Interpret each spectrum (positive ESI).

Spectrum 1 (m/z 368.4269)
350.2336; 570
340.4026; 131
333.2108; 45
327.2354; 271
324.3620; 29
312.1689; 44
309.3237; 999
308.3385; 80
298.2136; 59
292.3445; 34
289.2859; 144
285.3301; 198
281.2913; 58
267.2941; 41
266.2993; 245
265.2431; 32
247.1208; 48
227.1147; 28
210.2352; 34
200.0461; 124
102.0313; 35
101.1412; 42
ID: Best ion formula, uncertain: C25H54N+. Much of the strong signal is not assigned to this ion. Retention time: 938 s.

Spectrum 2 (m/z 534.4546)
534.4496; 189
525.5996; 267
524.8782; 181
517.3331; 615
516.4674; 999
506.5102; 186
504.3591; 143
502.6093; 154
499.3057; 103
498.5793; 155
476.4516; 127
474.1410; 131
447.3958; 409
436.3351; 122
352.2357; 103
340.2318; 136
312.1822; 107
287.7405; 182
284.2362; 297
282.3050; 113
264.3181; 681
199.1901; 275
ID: Best ion formula, uncertain: C33H60NO4+. This scan alone may not settle the call. Much of the strong signal is not assigned to this ion. Retention time: 922 s.

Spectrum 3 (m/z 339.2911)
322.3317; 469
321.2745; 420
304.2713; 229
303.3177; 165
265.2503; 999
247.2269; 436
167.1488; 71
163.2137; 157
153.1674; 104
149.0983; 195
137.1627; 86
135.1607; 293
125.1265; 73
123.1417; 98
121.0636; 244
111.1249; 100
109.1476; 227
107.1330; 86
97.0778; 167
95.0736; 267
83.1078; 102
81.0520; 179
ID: Best ion formula, uncertain: C21H39O3+. Much of the strong signal is not assigned to this ion. Retention time: 937 s.

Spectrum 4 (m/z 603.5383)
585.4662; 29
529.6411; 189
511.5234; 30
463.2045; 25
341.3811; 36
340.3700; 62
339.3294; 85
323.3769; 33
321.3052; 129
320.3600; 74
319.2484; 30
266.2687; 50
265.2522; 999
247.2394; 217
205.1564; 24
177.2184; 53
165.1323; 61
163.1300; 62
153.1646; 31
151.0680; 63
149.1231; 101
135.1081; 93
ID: Best ion formula, uncertain: C39H71O4+. Retention time: 945 s.

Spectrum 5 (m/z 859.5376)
840.8179; 21
801.4997; 26
800.5750; 26
799.7416; 31
774.5225; 50
599.4792; 999
598.5645; 193
597.6082; 57
577.6212; 46
576.5289; 105
575.6016; 29
343.3478; 46
313.3439; 49
285.0630; 47 = C12H13O8+
283.9606; 108
282.9628; 525
269.2001; 33
ID: Likely formula C45H79O13P ([M+H]+, ion C45H80O13P+). This scan alone may not settle the call. Estimated probability 0.75. Retention time: 915 s.

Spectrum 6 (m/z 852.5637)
610.5127; 27
592.5587; 149
570.5955; 150
283.2275; 999 = C17H31O3+
ID: Probably PI 34:2, C43H79O13P, as [M+NH4]+. Estimated probability 0.75. Retention time: 951 s.

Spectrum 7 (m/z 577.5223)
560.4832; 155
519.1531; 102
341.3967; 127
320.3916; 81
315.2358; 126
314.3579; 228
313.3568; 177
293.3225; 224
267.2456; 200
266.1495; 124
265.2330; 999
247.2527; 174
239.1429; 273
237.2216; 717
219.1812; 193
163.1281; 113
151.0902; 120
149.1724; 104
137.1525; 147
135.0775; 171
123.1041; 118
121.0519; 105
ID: Ion formula C37H69O4+; adduct and structure open. This scan alone may not settle the call. Much of the strong signal is not assigned to this ion. Retention time: 940 s.

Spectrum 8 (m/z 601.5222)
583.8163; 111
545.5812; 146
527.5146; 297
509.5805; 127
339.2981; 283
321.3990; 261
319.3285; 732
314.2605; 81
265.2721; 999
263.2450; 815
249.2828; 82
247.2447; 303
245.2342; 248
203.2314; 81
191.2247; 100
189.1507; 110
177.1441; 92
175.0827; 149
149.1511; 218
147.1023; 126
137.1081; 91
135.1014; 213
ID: Best ion formula, uncertain: C39H69O4+. Much of the strong signal is not assigned to this ion. Retention time: 934 s.

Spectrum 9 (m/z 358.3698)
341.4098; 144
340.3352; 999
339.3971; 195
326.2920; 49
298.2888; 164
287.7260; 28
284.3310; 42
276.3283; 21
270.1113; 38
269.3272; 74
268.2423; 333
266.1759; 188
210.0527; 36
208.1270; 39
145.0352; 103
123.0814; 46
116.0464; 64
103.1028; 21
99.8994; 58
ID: Best ion formula, uncertain: C22H48NO2+. Estimated probability 0.86. Retention time: 947 s.
Structure candidates for C22H44O2 [M+NH4]+, most likely first: behenic-acid, CCCCCCCCCCCCCCCCCCCCCC(=O)O, p=0.08; Butyl stearate, CCCCCCCCCCCCCCCCCC(=O)OCCCC, p=0.07; not listed, p=0.85

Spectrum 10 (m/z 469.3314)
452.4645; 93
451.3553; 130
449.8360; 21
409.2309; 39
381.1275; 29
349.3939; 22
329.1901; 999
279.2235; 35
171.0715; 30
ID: Best ion formula, uncertain: C28H46NaO4+. Another ion of the same compound would help confirm this. Much of the strong signal is not assigned to this ion. Retention time: 923 s.

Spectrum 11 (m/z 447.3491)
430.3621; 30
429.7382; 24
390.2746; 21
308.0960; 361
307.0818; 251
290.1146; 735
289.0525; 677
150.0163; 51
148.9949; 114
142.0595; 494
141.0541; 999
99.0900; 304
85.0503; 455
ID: Best ion formula, uncertain: C28H47O4+. This scan alone may not settle the call. Much of the strong signal is not assigned to this ion. Retention time: 940 s.

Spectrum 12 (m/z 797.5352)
459.2511; 831 = C21H41NaO7P+
441.2401; 28
361.2735; 122 = C21H38NaO3+
339.2915; 999 = C21H39O3+
265.2544; 20
222.0153; 44
195.0042; 54 = C3H9NaO6P+
120.9669; 333
ID: Best ion formula, uncertain: C42H79NaO10P+. Retention time: 954 s.

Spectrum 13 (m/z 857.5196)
770.5260; 33
769.4700; 58 = C41H70O11P+ (C2H9NaO2 lost)
672.5464; 78
671.5060; 102 = C38H72O7P+
649.4951; 21
615.4457; 57
597.5042; 445
575.4758; 372
282.9495; 999 = C6H4O11P+
264.9900; 28
207.8928; 24
ID: Best ion formula, uncertain: C43H79NaO13P+. This scan alone may not settle the call. Estimated probability 0.73. Retention time: 907 s.

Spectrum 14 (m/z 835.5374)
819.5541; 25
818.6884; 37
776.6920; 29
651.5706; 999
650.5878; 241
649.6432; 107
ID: Best ion formula, uncertain: C43H80O13P+. This scan alone may not settle the call. Retention time: 908 s.

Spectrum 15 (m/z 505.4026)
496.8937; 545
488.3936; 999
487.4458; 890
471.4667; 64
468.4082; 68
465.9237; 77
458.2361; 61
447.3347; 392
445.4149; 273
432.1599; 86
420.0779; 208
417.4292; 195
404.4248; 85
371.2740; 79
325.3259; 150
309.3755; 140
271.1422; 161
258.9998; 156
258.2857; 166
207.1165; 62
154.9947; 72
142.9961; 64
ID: Best ion formula, uncertain: C30H53N2O4+. This scan alone may not settle the call. Much of the strong signal is not assigned to this ion. Retention time: 917 s.

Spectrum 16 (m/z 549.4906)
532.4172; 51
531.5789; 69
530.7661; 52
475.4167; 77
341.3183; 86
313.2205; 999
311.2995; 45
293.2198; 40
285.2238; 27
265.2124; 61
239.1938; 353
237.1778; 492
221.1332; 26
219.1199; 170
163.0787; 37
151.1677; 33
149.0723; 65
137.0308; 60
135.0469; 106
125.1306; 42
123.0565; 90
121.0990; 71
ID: Ion formula C35H65O4+; adduct and structure open. This scan alone may not settle the call. Much of the strong signal is not assigned to this ion. Retention time: 919 s.

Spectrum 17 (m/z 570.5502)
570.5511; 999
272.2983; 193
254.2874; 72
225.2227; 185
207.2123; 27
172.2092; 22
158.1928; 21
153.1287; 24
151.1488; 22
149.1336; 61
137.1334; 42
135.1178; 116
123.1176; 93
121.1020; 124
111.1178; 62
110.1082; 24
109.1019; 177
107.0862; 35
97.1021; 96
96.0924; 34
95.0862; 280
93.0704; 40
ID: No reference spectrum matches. No formula scored well. Small ions: 153.1287 C10H17O+, 151.1488 C11H19+, 149.1336 C11H17+, 137.1334 C10H17+, 135.1178 C10H15+, 123.1176 C9H15+, 121.1020 C9H13+, 111.1178 C8H15+, 109.1019 C8H13+, 107.0862 C8H11+, 97.1021 C7H13+, 95.0862 C7H11+, 93.0704 C7H9+. Retention time: 939 s.

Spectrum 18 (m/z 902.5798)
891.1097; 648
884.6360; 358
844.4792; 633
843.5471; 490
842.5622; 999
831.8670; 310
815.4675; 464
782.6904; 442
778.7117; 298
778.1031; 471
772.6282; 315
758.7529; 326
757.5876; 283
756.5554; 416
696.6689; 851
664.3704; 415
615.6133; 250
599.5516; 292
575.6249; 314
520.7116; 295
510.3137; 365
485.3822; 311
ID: Best ion formula, uncertain: C47H85NO13P+. Much of the strong signal is not assigned to this ion. Retention time: 915 s.

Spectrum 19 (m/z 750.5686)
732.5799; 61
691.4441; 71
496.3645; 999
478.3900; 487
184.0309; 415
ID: Best ion formula, uncertain: C40H81NO9P+. This scan alone may not settle the call. Retention time: 925 s.

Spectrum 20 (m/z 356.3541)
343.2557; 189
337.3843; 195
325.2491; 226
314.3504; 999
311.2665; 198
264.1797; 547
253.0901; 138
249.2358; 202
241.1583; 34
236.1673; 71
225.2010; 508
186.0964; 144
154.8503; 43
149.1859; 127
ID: Ion formula C22H46NO2+; adduct and structure open. Much of the strong signal is not assigned to this ion. Retention time: 929 s.

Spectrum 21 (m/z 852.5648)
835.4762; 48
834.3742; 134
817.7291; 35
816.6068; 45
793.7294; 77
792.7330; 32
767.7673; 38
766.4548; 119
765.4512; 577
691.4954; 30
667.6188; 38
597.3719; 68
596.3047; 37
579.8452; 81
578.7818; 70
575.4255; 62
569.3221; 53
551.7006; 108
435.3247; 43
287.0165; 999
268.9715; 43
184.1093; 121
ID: Best ion formula, uncertain: C48H79NNaO10+. Another ion of the same compound would help confirm this. Retention time: 904 s.

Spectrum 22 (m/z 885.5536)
867.5660; 49
854.5165; 162
827.6479; 21
800.4821; 49
741.4531; 142
731.6073; 32
630.2477; 39
626.2613; 20
625.5241; 999 = C41H69O4+
624.8796; 70
603.4153; 37
602.1591; 50
581.4848; 24
343.2712; 50
339.2498; 70
283.0496; 21
ID: Likely formula C47H81O13P ([M+H]+, ion C47H82O13P+). Class: Glycerophospholipids. Estimated probability 0.80. Retention time: 928 s.

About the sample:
Organism or sample type: Homo sapiens
Instrument: LTQ Orbitrap Velos
Study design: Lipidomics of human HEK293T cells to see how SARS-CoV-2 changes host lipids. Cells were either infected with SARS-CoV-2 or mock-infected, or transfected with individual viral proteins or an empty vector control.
Material: cells
Treatment: viral protein N plasmid
Strain: HEK293T
Time: 48 h
Study: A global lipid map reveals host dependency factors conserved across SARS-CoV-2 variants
